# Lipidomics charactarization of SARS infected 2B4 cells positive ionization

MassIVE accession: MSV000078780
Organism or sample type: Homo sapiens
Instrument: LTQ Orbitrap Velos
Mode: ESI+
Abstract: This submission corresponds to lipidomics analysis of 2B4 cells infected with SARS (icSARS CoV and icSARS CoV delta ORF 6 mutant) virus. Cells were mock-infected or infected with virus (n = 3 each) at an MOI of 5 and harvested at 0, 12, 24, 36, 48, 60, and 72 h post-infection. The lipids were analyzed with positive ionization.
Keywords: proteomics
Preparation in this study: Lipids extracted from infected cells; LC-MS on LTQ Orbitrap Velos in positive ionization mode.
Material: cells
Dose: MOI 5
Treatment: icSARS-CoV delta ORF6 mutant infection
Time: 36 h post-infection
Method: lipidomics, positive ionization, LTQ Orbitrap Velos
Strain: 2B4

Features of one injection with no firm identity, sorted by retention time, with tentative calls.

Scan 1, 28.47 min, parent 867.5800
184.017 12
385.164 3
585.425 4
599.330 3
606.541 3
607.527 6
627.641 5 (C44H83O+)
654.633 7
655.593 8
656.571 47
682.651 16 (C46H84NO2+ loss of CNO8P)
688.488 3
689.479 7
728.516 5 (C40H75NO8P+ loss of C7H9NO2)
729.512 18
768.612 4
769.530 31
807.435 5
808.543 4 (C45H79NO9P+ loss of C2H5NO)
821.495 3
831.635 9
832.501 4
833.461 3
835.672 5
838.540 3
849.574 100 (C47H82N2O9P+ loss of H2O)
850.621 9
867.580 21 (C47H84N2O10P+ (precursor))
Annotation: Best ion formula, uncertain: C47H84N2O10P+. Another ion of the same compound would help confirm this.

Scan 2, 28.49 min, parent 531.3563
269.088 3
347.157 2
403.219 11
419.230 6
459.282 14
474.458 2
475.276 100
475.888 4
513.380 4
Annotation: Best ion formula, uncertain: C32H52O4P+. This scan alone may not settle the call. Some main peaks are unassigned, so the spectrum may be mixed.

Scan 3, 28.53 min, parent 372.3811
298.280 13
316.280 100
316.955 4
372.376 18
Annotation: Best ion formula, uncertain: C23H50NO2+. This scan alone may not settle the call. Some main peaks are unassigned, so the spectrum may be mixed.

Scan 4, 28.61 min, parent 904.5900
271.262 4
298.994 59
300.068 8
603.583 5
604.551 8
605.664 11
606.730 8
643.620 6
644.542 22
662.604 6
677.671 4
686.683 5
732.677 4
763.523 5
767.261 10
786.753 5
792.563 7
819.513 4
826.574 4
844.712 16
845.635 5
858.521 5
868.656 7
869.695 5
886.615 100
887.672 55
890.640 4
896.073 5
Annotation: Best ion formula, uncertain: C45H88NNaO13P+. Another ion of the same compound would help confirm this. Some main peaks are unassigned, so the spectrum may be mixed.

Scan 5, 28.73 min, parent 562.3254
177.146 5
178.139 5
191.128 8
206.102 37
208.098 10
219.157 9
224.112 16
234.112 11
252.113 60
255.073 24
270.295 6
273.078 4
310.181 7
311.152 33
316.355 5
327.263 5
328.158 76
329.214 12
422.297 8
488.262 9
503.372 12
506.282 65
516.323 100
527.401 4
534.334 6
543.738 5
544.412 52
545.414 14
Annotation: Losses from the precursor: CH2O2 to 516.323. Candidate ion formulas, none certain: C31H49NO6P+, score 0.11.

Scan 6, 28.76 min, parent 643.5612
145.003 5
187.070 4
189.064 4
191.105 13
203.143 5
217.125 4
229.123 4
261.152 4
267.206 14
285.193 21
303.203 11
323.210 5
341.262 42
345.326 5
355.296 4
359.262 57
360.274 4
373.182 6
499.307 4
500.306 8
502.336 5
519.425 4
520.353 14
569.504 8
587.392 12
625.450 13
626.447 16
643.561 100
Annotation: Best ion formula, uncertain: C42H75O4+. This scan alone may not settle the call. Some main peaks are unassigned, so the spectrum may be mixed.

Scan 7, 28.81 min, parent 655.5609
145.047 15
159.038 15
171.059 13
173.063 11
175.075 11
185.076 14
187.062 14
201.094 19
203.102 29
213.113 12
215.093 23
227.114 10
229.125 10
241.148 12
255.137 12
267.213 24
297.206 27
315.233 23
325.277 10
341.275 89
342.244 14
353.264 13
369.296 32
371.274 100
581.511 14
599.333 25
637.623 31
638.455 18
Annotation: Ion formula C43H75O4+; adduct and structure open. This scan alone may not settle the call.

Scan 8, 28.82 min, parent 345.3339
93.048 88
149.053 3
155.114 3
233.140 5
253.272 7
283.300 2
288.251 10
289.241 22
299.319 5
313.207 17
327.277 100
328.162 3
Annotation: Best ion formula, uncertain: C21H45O3+. This scan alone may not settle the call. Some main peaks are unassigned, so the spectrum may be mixed.

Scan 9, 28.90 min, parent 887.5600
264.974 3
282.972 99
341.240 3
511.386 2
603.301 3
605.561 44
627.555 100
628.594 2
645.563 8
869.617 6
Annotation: Best ion formula, uncertain: C47H84O13P+. Another ion of the same compound would help confirm this.

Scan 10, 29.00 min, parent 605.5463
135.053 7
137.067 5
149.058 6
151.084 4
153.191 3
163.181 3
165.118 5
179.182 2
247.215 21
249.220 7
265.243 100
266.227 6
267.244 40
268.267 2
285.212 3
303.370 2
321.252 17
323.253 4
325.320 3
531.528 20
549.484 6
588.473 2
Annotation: Ion formula C39H73O4+; adduct and structure open. This scan alone may not settle the call.

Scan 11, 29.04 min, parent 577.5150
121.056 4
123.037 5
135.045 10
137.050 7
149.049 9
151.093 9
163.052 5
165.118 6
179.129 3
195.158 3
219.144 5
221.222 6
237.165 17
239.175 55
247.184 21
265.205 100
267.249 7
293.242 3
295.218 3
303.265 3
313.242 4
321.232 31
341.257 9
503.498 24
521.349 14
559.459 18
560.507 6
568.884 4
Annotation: Best ion formula, uncertain: C37H69O4+. This scan alone may not settle the call.

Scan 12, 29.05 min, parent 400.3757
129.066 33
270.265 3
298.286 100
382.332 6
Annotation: Best ion formula, uncertain: C24H50NO3+.

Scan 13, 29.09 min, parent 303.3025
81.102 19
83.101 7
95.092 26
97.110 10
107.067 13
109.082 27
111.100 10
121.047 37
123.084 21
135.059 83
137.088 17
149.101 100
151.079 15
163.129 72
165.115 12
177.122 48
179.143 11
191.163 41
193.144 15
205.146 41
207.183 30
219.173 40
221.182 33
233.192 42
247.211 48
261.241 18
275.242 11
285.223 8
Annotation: Ion formula C22H39+; adduct and structure open. This scan alone may not settle the call. Some main peaks are unassigned, so the spectrum may be mixed.

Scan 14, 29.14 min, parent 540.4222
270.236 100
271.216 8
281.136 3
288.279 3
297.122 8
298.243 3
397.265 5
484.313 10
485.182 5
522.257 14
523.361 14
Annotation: Best ion formula, uncertain: C31H58NO6+. This scan alone may not settle the call.

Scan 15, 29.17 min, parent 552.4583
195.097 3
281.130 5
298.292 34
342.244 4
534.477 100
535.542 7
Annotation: Best ion formula, uncertain: C33H62NO5+. This scan alone may not settle the call.

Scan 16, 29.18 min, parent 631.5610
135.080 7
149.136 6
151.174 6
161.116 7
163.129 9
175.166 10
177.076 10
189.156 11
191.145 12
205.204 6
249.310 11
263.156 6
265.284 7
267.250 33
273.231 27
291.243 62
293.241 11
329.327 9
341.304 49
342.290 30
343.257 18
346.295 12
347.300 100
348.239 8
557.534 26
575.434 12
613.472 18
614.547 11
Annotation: Ion formula C41H75O4+; adduct and structure open. This scan alone may not settle the call.

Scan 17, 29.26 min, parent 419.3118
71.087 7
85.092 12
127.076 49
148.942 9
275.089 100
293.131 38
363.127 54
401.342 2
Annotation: Ion formula C26H43O4+; adduct and structure open. This scan alone may not settle the call. Some main peaks are unassigned, so the spectrum may be mixed.

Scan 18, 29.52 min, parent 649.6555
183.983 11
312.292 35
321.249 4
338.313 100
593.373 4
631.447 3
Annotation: Best ion formula, uncertain: C42H85N2O2+. This scan alone may not settle the call.

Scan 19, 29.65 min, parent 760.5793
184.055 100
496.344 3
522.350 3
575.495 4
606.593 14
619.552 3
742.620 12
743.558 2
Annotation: Best ion formula, uncertain: C42H83NO8P+. This scan alone may not settle the call. Some main peaks are unassigned, so the spectrum may be mixed.
